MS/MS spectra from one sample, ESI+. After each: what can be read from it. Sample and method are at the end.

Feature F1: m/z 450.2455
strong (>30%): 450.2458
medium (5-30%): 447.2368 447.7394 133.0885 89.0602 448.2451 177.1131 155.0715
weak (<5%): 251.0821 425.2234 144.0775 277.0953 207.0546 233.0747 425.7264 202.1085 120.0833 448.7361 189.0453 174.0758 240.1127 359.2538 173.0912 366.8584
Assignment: By mass alone: 144.0775 C5H10N3O2+, 89.0602 C4H9O2+. Commonly read as 89.0602 (polyethylene glycol unit), though other structures fit. No formula scored well. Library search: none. tR 3.8 min.

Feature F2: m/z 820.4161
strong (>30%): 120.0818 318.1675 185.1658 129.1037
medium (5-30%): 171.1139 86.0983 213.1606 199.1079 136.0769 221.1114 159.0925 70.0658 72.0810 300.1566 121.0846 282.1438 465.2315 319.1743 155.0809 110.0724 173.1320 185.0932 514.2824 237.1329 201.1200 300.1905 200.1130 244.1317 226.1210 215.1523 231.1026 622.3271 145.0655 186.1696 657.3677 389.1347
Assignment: By mass alone: 159.0925 C10H11N2+, 120.0818 C8H10N+, 72.0810 C4H10N+, 70.0658 C4H8N+. Commonly read as 159.0925 (tryptophan immonium), 120.0818 (phenylalanine immonium), 70.0658 (proline immonium), though other structures fit. No formula scored well. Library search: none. tR 4.1 min.

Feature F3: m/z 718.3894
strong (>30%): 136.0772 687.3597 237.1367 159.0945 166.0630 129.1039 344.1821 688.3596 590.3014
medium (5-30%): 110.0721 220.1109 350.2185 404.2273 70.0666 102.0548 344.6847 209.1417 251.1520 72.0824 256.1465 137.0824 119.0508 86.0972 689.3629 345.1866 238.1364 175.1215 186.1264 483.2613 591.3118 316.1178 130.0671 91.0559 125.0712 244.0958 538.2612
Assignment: By mass alone: 130.0671 C9H8N+, 129.1039 C6H13N2O+, 91.0559 C7H7+, 86.0972 C5H12N+, 72.0824 C4H10N+, 70.0666 C4H8N+. Commonly read as 70.0666 (proline immonium), though other structures fit. No formula scored well. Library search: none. tR 4.2 min.

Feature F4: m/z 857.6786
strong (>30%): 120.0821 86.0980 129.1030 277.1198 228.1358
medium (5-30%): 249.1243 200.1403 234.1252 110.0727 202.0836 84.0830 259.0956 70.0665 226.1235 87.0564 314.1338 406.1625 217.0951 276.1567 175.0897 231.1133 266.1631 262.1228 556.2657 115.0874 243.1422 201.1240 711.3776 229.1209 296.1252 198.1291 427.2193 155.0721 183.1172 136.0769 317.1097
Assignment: By mass alone: 155.0721 C8H11O3+, 120.0821 C8H10N+, 115.0874 C5H11N2O+, 87.0564 C3H7N2O+, 86.0980 C5H12N+, 70.0665 C4H8N+. Commonly read as 120.0821 (phenylalanine immonium), 86.0980 (leucine or isoleucine immonium), 70.0665 (proline immonium), though other structures fit. No formula scored well. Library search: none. tR 4.8 min.

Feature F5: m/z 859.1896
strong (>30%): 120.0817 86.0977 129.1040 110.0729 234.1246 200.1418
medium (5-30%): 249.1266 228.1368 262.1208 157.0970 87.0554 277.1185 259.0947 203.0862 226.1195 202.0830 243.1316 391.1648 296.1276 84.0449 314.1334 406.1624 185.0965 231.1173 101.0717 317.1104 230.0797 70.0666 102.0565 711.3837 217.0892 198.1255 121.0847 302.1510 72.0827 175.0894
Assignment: By mass alone: 129.1040 C6H13N2O+, 120.0817 C8H10N+, 102.0565 C4H8NO2+, 101.0717 C4H9N2O+, 87.0554 C3H7N2O+, 86.0977 C5H12N+, 84.0449 C4H6NO+, 70.0666 C4H8N+. Commonly read as 120.0817 (phenylalanine immonium), 86.0977 (leucine or isoleucine immonium), though other structures fit. No formula scored well. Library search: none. tR 4.8 min.

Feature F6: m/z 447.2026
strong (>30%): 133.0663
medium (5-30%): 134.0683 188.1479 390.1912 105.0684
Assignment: Likely formula C24H30O8 ([M+H]+, ion C24H31O8+). Likely class: Benzene and substituted derivatives. A better scan would help confirm this. Estimated probability 0.81. tR 5.4 min.
Assigned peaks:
  133.0663: C9H9O+

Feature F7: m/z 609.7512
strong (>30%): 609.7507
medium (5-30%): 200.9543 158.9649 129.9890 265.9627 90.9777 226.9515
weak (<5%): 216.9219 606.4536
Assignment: Reads as inorganic or metal-containing ion. Estimated probability 0.80. tR 10.5 min.

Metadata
Organism or sample type: Mus musculus
MS platform: impact
Preparation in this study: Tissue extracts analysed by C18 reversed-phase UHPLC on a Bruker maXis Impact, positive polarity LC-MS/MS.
Sample metadata: treatment: Trichomonas colonization; material: cervix; method: C18 RP-UHPLC positive maXis Impact
Accession: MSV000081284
